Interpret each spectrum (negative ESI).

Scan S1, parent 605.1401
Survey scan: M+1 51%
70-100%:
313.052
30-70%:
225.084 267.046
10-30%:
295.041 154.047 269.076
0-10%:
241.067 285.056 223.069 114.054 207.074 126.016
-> No confident formula. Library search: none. RT 9.9 min. Energy setting: 35.

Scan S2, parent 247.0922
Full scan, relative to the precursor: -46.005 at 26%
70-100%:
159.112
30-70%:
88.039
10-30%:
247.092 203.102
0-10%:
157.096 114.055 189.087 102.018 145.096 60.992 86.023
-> Ion formula C9H15N2O6-; adduct and structure open. Much of the strong signal is not assigned to this ion. RT 9.9 min. Energy setting: 35.

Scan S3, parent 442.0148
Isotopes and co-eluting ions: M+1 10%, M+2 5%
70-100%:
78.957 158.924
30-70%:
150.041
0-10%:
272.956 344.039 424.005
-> [M-H]- of C10H15N5O11P2, probably Guanosine diphosphate, Nc1nc(=O)c2ncn(C3OC(COP(=O)(O)OP(=O)(O)O)C(O)C3O)c2[nH]1. Much of the strong signal is not assigned to this ion. RT 10.6 min. Energy setting: 35.

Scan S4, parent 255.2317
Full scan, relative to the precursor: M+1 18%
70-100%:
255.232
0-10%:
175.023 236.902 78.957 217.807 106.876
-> Best ion formula, uncertain: C16H31O2-. RT 10.7 min. Energy setting: 35.

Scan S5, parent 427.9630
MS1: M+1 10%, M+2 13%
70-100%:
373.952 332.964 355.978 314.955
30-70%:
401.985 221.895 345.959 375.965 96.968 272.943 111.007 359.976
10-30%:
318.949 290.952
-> Reads as inorganic or metal-containing ion. Confidence 0.80. RT 11.0 min. Energy setting: 35.

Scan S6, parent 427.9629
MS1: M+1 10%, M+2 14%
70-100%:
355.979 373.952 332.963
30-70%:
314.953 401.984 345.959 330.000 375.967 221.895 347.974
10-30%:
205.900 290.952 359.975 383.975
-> Reads as inorganic or metal-containing ion. Confidence 0.80. RT 10.0 min. Energy setting: 35.

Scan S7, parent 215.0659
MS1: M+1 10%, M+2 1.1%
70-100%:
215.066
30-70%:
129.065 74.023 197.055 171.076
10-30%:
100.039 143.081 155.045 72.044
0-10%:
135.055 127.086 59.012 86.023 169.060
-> Best ion formula, uncertain: C8H11N2O5-. Another ion of the same compound would help confirm this. RT 10.2 min. Energy setting: 35.

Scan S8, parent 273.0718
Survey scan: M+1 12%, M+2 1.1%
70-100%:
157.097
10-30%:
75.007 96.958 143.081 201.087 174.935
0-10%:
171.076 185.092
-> Ion formula C10H13N2O7-; adduct and structure open. Another ion of the same compound would help confirm this. Much of the strong signal is not assigned to this ion. RT 10.1 min. Energy setting: 35.

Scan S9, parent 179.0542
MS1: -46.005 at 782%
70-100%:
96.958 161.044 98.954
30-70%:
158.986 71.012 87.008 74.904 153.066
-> Ion formula C6H11O6-; adduct and structure open. This scan alone may not settle the call. Much of the strong signal is not assigned to this ion. RT 10.5 min. Energy setting: 35.

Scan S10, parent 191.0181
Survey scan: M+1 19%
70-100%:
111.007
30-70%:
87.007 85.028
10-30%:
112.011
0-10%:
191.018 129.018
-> Ion formula C6H7O7-; adduct and structure open. This scan alone may not settle the call. Much of the strong signal is not assigned to this ion. RT 10.3 min. Energy setting: 35.

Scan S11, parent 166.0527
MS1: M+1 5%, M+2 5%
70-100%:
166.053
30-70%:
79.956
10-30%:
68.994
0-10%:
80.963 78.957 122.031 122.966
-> Best ion formula, uncertain: C7H9N3P-. May be an in-source fragment. RT 10.8 min. Energy setting: 35.

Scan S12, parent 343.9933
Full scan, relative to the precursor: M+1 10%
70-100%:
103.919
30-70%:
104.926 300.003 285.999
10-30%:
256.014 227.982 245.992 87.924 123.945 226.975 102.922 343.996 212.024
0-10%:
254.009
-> Reads as inorganic or metal-containing ion. Confidence 0.80. RT 10.0 min. Energy setting: 35.

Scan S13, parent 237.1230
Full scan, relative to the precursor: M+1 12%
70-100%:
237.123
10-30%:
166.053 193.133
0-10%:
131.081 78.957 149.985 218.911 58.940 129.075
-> Best ion formula, uncertain: C12H17N2O3-. This scan alone may not settle the call. RT 10.9 min. Energy setting: 35.

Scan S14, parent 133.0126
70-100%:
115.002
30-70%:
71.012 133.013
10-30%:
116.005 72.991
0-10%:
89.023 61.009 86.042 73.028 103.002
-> Best ion formula, uncertain: C4H5O5-. This scan alone may not settle the call. The spectrum may be mixed. RT 10.1 min. Energy setting: 35.

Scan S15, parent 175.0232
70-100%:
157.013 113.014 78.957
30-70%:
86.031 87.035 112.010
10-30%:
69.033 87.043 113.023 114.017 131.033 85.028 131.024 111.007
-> Best ion formula, uncertain: C6H7O6-. The call may need more than this one scan. Much of the strong signal is not assigned to this ion. The spectrum may be mixed. RT 10.7 min. Energy setting: 35.

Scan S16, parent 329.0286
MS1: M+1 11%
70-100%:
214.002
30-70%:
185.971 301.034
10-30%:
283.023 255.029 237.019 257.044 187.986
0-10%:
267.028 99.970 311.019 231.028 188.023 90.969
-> Best ion formula, uncertain: C16H9O8-. The call may need more than this one scan. Much of the strong signal is not assigned to this ion. RT 10.9 min. Energy setting: 40.

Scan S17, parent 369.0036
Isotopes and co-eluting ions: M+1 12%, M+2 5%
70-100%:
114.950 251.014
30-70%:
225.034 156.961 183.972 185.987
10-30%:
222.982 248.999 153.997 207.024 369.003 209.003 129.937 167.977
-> Reads as inorganic or metal-containing ion. Confidence 0.80. RT 10.4 min. Energy setting: 35.

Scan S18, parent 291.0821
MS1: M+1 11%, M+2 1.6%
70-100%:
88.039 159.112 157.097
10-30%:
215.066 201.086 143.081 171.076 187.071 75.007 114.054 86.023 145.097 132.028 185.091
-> Ion formula C10H15N2O8-; adduct and structure open. RT 10.7 min. Energy setting: 40.

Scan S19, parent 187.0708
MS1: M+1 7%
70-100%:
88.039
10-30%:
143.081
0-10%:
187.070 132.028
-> Best ion formula, uncertain: C7H11N2O4-. Another ion of the same compound would help confirm this. Much of the strong signal is not assigned to this ion. RT 9.9 min. Energy setting: 35.

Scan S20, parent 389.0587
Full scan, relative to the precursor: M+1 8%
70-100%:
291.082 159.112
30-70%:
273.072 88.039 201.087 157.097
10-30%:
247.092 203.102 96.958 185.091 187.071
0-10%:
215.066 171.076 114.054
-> Best ion formula, uncertain: C10H18N2O12P-. RT 9.8 min. Energy setting: 35.

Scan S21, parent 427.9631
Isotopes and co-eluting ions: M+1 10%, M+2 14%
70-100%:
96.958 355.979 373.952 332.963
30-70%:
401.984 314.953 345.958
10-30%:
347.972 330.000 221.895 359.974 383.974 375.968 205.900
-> Reads as inorganic or metal-containing ion. Confidence 0.80. RT 10.4 min. Energy setting: 35.

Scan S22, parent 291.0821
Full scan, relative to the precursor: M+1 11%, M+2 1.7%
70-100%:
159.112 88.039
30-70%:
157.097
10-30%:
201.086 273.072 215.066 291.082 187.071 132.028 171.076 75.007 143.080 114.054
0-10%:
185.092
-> EDTA, O=C(O)CN(CCN(CC(=O)O)CC(=O)O)CC(=O)O; C10H16N2O8, [M-H]-. No standard was run. RT 10.3 min. Energy setting: 35.

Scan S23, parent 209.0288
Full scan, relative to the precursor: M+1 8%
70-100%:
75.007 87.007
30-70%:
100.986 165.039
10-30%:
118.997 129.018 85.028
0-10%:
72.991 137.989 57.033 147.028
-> Ion C6H9O8-, likely [M-H]- of C6H10O8; structure open. Much of the strong signal is not assigned to this ion. RT 10.0 min. Energy setting: 35.

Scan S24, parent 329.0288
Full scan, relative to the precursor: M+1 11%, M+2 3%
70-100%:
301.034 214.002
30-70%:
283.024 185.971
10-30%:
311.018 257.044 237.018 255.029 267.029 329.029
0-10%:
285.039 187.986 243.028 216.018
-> Best ion formula, uncertain: C16H9O8-. The call may need more than this one scan. Confidence 0.63. RT 10.1 min. Energy setting: 35.
Fragment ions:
329.029 C16H9O8- precursor
301.034 C15H9O7- (CO lost)
285.039 C15H9O6- (CO2 lost)
257.044 C14H9O5- (C2O3 lost)
243.028 C13H7O5- (C3H2O3 lost)

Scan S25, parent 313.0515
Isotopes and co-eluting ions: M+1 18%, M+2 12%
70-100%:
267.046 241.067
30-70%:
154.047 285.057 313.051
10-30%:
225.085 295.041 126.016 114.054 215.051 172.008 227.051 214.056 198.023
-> Mass differences fit H2O to 295.041, CO to 285.057, CH2O2 to 267.046, C3H2O3 to 227.051. No confident formula. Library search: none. RT 10.1 min. Energy setting: 35.

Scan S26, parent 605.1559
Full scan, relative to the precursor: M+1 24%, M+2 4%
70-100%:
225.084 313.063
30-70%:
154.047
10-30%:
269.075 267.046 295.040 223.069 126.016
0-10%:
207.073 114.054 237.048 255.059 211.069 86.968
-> Best ion formula, uncertain: C20H30N4NaO16-. Another ion of the same compound would help confirm this. Confidence 0.89. RT 10.0 min. Energy setting: 35.
Fragment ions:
207.073 C5H11N4O5-

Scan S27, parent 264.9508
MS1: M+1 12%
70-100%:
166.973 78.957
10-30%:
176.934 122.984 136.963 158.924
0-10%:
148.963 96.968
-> Tentatively 2,3-Bisphosphoglyceric acid, O=C(O)C(COP(=O)(O)O)OP(=O)(O)O (C3H8O10P2, [M-H]-). Much of the strong signal is not assigned to this ion. RT 11.1 min. Energy setting: 40.

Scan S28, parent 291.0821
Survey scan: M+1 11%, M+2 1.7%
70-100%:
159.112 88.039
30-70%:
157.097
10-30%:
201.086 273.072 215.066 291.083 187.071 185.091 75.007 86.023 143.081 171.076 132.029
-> Ion formula C10H15N2O8-; adduct and structure open. RT 9.8 min. Energy setting: 35.

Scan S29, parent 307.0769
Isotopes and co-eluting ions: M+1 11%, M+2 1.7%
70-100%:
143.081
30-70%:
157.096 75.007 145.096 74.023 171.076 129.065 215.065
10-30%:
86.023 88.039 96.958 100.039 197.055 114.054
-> Ion C10H15N2O9-, likely [M-H]- of C10H16N2O9; structure open. RT 10.4 min. Energy setting: 35.

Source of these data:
Species: Mus musculus
Instrument: Thermo Q Exactive Orbitrap
Sample metadata: genotype: wild type dam; material: maternal serum; time: embryonic day 10; health: normal pregnancy (euglycemic); treatment: 13C-glucose infusion of dam for 3 hours
Title: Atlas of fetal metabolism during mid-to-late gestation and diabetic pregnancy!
